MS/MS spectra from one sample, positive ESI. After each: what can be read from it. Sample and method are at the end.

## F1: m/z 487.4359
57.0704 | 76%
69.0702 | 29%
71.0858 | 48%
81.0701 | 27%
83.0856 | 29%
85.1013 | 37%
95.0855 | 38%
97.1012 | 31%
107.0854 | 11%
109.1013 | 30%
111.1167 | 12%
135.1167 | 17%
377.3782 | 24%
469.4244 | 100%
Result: A weak lead: MG 26:0;O, C29H58O5, [M+H]+. Observed at 6.1 min.
Peaks: 469.4244 C29H57O4+; 377.3782 C26H49O+; 135.1167 C10H15+; 111.1167 C8H15+; 109.1013 C8H13+; 107.0854 C8H11+; 97.1012 C7H13+; 95.0855 C7H11+; 85.1013 C6H13+; 83.0856 C6H11+; 81.0701 C6H9+; 71.0858 C5H11+; 69.0702 C5H9+; 57.0704 C4H9+

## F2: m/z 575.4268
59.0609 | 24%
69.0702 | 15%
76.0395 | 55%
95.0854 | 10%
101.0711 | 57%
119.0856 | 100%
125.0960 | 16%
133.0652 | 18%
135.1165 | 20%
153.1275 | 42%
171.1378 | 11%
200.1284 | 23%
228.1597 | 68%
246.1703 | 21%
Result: Low-mass fragments fit 135.1165 C10H15+, 119.0856 C9H11+, 101.0711 C4H9N2O+, 95.0854 C7H11+, 76.0395 C2H6NO2+, 69.0702 C5H9+, 59.0609 C2H7N2+. Formula candidates: C30H59N2O8+ (score 0.17, explains 100%). Observed at 5.4 min.

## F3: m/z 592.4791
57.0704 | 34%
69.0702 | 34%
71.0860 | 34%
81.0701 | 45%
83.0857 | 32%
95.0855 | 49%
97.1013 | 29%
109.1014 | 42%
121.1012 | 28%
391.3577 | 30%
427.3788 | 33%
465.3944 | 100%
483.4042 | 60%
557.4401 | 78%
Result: Formula candidates: C32H66NO8+ (score 0.73, explains 95%). If right, neutral C32H62O8, [M+NH4]+. If C32H66NO8+: main product ions: 557.4401 C32H61O7+, 483.4042 C29H55O5+, 465.3944 C29H53O4+, 427.3788 C26H51O4+, 121.1012 C9H13+, 109.1014 C8H13+, 97.1013 C7H13+, 95.0855 C7H11+, 83.0857 C6H11+, 81.0701 C6H9+, 71.0860 C5H11+, 69.0702 C5H9+, 57.0704 C4H9+. Observed at 5.7 min.

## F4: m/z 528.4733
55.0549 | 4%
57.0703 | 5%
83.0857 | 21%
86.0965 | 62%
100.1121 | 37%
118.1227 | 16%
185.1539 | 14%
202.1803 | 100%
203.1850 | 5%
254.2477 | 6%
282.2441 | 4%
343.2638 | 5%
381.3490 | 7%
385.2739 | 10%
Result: Low-mass fragments fit 118.1227 C6H16NO+, 100.1121 C6H14N+, 86.0965 C5H12N+, 83.0857 C6H11+, 57.0703 C4H9+. Commonly read as 86.0965 (leucine or isoleucine immonium), though other structures fit. Formula candidates: C30H62N3O4+ (score 0.11, explains 85%). Observed at 5.6 min.

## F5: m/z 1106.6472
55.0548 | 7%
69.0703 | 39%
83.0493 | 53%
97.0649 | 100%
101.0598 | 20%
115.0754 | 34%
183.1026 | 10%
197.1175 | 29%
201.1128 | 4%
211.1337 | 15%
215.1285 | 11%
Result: Low-mass fragments fit 69.0703 C5H9+, 55.0548 C4H7+. Observed at 5.6 min.

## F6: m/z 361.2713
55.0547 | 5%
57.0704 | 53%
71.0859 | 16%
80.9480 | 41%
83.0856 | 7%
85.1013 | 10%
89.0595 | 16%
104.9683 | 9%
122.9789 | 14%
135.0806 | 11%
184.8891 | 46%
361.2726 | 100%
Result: Low-mass fragments fit 89.0595 C4H9O2+, 85.1013 C6H13+, 83.0856 C6H11+, 71.0859 C5H11+, 57.0704 C4H9+, 55.0547 C4H7+. Commonly read as 89.0595 (polyethylene glycol unit), though other structures fit. Observed at 5.7 min.

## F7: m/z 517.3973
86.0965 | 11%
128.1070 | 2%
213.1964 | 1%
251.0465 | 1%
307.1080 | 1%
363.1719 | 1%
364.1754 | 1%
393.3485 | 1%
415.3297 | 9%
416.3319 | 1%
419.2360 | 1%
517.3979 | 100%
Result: Tentative composition C29H54N2NaO4+. Observed at 5.5 min.
Peaks: 517.3979 C29H54N2NaO4+ (precursor); 415.3297 C24H44N2NaO2+; 213.1964 C12H25N2O+; 128.1070 C7H14NO+; 86.0965 C5H12N+

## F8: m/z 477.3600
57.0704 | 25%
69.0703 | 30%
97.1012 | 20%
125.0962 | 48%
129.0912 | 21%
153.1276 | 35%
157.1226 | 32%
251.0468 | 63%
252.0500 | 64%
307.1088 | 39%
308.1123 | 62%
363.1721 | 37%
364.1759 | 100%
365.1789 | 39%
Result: Low-mass fragments fit 157.1226 C9H17O2+, 97.1012 C7H13+, 69.0703 C5H9+, 57.0704 C4H9+. Observed at 5.5 min.

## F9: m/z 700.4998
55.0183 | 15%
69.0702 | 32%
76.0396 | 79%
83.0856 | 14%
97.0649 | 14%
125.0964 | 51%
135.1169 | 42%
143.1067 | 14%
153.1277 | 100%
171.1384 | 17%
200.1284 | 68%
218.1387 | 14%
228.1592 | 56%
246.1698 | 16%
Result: Low-mass fragments fit 171.1384 C10H19O2+, 153.1277 C10H17O+, 135.1169 C10H15+, 125.0964 C8H13O+, 83.0856 C6H11+, 76.0396 C2H6NO2+, 69.0702 C5H9+, 55.0183 C3H3O+. Formula candidates: C38H70NO10+ (score 0.46, explains 98%). Observed at 6.0 min.

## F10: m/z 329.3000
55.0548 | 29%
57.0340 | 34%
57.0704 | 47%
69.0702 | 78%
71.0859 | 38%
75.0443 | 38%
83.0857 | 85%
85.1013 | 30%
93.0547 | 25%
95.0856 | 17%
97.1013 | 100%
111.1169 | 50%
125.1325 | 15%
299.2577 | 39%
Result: Low-mass fragments fit 125.1325 C9H17+, 111.1169 C8H15+, 97.1013 C7H13+, 95.0856 C7H11+, 93.0547 C3H9O3+, 85.1013 C6H13+, 83.0857 C6H11+, 75.0443 C3H7O2+, 71.0859 C5H11+, 69.0702 C5H9+, 57.0704 C4H9+, 57.0340 C3H5O+, 55.0548 C4H7+. Observed at 5.5 min.

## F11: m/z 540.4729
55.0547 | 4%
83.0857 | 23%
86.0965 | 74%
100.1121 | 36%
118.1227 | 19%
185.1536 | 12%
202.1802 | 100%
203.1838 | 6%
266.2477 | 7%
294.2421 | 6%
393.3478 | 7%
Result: Tentative composition C31H62N3O4+. Observed at 5.5 min.
Peaks: 393.3478 C24H45N2O2+; 294.2421 C18H32NO2+; 266.2477 C17H32NO+; 202.1802 C11H24NO2+; 185.1536 C11H21O2+; 118.1227 C6H16NO+; 100.1121 C6H14N+; 86.0965 C5H12N+; 83.0857 C6H11+; 55.0547 C4H7+

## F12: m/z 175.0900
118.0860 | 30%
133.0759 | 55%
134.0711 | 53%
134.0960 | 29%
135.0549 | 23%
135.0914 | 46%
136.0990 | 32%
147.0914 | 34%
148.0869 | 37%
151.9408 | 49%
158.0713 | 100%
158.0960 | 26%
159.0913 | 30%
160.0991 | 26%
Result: Unassigned. Observed at 8.2 min.

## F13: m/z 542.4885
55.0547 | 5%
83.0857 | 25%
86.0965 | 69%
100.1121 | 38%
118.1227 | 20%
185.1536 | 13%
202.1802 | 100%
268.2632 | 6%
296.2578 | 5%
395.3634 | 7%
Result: Low-mass fragments fit 118.1227 C6H16NO+, 100.1121 C6H14N+, 86.0965 C5H12N+, 83.0857 C6H11+, 55.0547 C4H7+. Commonly read as 86.0965 (leucine or isoleucine immonium), though other structures fit. Formula candidates: C31H64N3O4+ (score 0.20, explains 95%). Observed at 5.7 min.

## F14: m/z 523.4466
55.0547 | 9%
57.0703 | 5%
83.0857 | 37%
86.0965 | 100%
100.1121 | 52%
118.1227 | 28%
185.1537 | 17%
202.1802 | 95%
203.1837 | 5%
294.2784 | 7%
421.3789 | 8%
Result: Tentative composition C31H59N2O4+. Class: Carboxylic acids and derivatives. Observed at 5.8 min.
Peaks: 421.3789 C26H49N2O2+; 294.2784 C19H36NO+; 202.1802 C11H24NO2+; 185.1537 C11H21O2+; 118.1227 C6H16NO+; 100.1121 C6H14N+; 86.0965 C5H12N+; 83.0857 C6H11+; 57.0703 C4H9+; 55.0547 C4H7+

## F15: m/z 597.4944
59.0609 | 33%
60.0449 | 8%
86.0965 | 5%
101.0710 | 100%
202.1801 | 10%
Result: Low-mass fragments fit 101.0710 C4H9N2O+, 60.0449 C2H6NO+, 59.0609 C2H7N2+. Formula candidates: C33H65N4O5+ (score 0.15, explains 100%). Observed at 5.7 min.

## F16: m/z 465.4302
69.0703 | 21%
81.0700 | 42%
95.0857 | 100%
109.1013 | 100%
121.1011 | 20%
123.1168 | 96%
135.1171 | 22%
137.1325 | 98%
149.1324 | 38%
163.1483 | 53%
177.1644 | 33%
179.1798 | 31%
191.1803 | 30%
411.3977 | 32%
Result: C30H57O3+; most likely C30H56O3 as [M+H]+. No structure assigned. Observed at 6.1 min.
Peaks: 411.3977 C30H51+; 191.1803 C14H23+; 179.1798 C13H23+; 177.1644 C13H21+; 163.1483 C12H19+; 149.1324 C11H17+; 137.1325 C10H17+; 135.1171 C10H15+; 123.1168 C9H15+; 121.1011 C9H13+; 109.1013 C8H13+; 95.0857 C7H11+; 81.0700 C6H9+; 69.0703 C5H9+

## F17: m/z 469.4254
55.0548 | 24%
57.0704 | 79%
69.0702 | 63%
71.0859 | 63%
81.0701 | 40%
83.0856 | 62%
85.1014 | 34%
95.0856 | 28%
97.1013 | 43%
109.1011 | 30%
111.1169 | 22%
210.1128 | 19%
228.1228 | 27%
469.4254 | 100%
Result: Likely the lipid MG 26:1 (C29H56O4, [M+H]+). Observed at 6.0 min.
Peaks: 469.4254 C29H57O4+ (precursor); 111.1169 C8H15+; 109.1011 C8H13+; 97.1013 C7H13+; 95.0856 C7H11+; 85.1014 C6H13+; 83.0856 C6H11+; 81.0701 C6H9+; 71.0859 C5H11+; 69.0702 C5H9+; 57.0704 C4H9+; 55.0548 C4H7+

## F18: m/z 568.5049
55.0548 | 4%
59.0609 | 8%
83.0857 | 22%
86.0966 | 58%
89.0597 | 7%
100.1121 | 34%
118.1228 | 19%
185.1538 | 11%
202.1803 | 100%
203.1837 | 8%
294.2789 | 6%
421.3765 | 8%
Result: Low-mass fragments fit 118.1228 C6H16NO+, 100.1121 C6H14N+, 89.0597 C4H9O2+, 86.0966 C5H12N+, 83.0857 C6H11+, 59.0609 C2H7N2+. Commonly read as 86.0966 (leucine or isoleucine immonium), though other structures fit. Formula candidates: C33H66N3O4+ (score 0.15, explains 85%). Observed at 5.8 min.

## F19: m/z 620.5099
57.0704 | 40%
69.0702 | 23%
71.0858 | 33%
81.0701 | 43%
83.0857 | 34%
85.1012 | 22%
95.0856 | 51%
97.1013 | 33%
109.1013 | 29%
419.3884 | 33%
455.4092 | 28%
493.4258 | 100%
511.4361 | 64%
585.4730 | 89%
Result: Losses from the precursor: H2O + NH3 to 585.4730. Formula candidates: C34H70NO8+ (score 0.62, explains 92%). If right, neutral C34H66O8, [M+NH4]+. If C34H70NO8+: assigned ions: 585.4730 C34H65O7+, 511.4361 C31H59O5+, 493.4258 C31H57O4+, 455.4092 C28H55O4+, 109.1013 C8H13+, 97.1013 C7H13+, 95.0856 C7H11+, 85.1012 C6H13+, 83.0857 C6H11+, 81.0701 C6H9+, 71.0858 C5H11+, 69.0702 C5H9+, 57.0704 C4H9+. Observed at 6.0 min.

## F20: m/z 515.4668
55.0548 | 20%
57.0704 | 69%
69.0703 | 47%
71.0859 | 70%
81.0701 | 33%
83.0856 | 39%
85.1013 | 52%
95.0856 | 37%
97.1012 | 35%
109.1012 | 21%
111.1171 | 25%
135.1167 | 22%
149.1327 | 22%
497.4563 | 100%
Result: C31H63O5+; most likely C31H62O5 as [M+H]+. No structure assigned. Class: Fatty Acyls. Observed at 6.4 min.
Peaks: 497.4563 C31H61O4+; 149.1327 C11H17+; 135.1167 C10H15+; 111.1171 C8H15+; 109.1012 C8H13+; 97.1012 C7H13+; 95.0856 C7H11+; 85.1013 C6H13+; 83.0856 C6H11+; 81.0701 C6H9+; 71.0859 C5H11+; 69.0703 C5H9+; 57.0704 C4H9+; 55.0548 C4H7+

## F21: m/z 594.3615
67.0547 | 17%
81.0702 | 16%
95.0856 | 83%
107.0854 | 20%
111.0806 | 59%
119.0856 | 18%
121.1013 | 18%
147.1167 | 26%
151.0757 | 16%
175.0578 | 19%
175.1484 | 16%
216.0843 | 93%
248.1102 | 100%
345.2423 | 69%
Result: Low-mass fragments fit 147.1167 C11H15+, 121.1013 C9H13+, 119.0856 C9H11+, 107.0854 C8H11+, 95.0856 C7H11+, 81.0702 C6H9+, 67.0547 C5H7+. Observed at 5.8 min.

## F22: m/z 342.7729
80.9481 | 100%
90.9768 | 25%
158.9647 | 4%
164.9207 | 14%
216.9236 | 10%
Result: Reads as inorganic or metal-containing ion. Observed at 8.2 min.

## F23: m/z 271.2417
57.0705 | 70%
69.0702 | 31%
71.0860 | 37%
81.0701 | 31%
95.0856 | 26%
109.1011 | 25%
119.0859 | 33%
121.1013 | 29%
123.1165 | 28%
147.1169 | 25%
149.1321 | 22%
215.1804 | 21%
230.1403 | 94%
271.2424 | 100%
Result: The ion is C20H31+. Observed at 5.6 min.
Peaks: 271.2424 C20H31+ (precursor); 215.1804 C16H23+; 149.1321 C11H17+; 147.1169 C11H15+; 123.1165 C9H15+; 121.1013 C9H13+; 119.0859 C9H11+; 109.1011 C8H13+; 95.0856 C7H11+; 81.0701 C6H9+; 71.0860 C5H11+; 69.0702 C5H9+; 57.0705 C4H9+
Possible structures (probability): 37% Bolenol, CCC1(O)CCC2C3CC=C4CCCCC4C3CCC21C as [M+H-H2O]+; 3% Abietatriene, CC(C)c1ccc2c(c1)CCC1C(C)(C)CCCC21C as [M+H]+; 60% none of these

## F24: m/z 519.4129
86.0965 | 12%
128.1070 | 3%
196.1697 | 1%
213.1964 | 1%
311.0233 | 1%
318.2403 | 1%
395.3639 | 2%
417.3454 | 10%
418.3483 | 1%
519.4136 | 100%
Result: Low-mass fragments fit 86.0965 C5H12N+. Commonly read as 86.0965 (leucine or isoleucine immonium), though other structures fit. Formula candidates: C31H55N2O4+ (score 0.20, explains 89%). Observed at 5.7 min.

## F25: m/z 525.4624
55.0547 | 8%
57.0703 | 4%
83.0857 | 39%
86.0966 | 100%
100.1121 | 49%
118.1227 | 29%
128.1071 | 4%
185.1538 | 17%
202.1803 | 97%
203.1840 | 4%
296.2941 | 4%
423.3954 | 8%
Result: C31H61N2O4+; most likely C31H60N2O4 as [M+H]+. No structure assigned. Observed at 6.0 min.
Peaks: 423.3954 C26H51N2O2+; 296.2941 C19H38NO+; 202.1803 C11H24NO2+; 185.1538 C11H21O2+; 128.1071 C7H14NO+; 118.1227 C6H16NO+; 100.1121 C6H14N+; 86.0966 C5H12N+; 83.0857 C6H11+; 57.0703 C4H9+; 55.0547 C4H7+

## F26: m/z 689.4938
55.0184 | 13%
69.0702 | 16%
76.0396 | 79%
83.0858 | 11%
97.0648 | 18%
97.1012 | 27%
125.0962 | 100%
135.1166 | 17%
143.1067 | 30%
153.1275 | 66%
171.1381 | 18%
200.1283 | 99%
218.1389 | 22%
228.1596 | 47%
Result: Low-mass fragments fit 135.1166 C10H15+, 97.1012 C7H13+, 83.0858 C6H11+, 76.0396 C2H6NO2+, 69.0702 C5H9+, 55.0184 C3H3O+. Formula candidates: C36H69N2O10+ (score 0.09, explains 100%). Observed at 5.7 min.

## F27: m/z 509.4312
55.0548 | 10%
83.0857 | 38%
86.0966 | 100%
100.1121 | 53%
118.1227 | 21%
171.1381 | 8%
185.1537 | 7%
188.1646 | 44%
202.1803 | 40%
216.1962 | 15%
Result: Tentative composition C30H57N2O4+. Class: Carboxylic acids and derivatives. Observed at 5.7 min.
Peaks: 216.1962 C12H26NO2+; 202.1803 C11H24NO2+; 188.1646 C10H22NO2+; 185.1537 C11H21O2+; 171.1381 C10H19O2+; 118.1227 C6H16NO+; 100.1121 C6H14N+; 86.0966 C5H12N+; 83.0857 C6H11+; 55.0548 C4H7+

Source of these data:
Source given for the study: environmental samples
Instrument: Q Exactive
Preparation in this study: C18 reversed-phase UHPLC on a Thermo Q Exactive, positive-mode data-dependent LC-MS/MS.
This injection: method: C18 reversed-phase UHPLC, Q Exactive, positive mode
Study: EMP 500 Metabolomics
